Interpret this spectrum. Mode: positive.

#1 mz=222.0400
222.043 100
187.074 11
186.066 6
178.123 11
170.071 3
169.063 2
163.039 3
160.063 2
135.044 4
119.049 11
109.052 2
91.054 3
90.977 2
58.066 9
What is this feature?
No formula scored well. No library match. Observed at 49 s.

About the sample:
Mass spectrometer: Q-Exactive plus
Run type: pooled QC
Project: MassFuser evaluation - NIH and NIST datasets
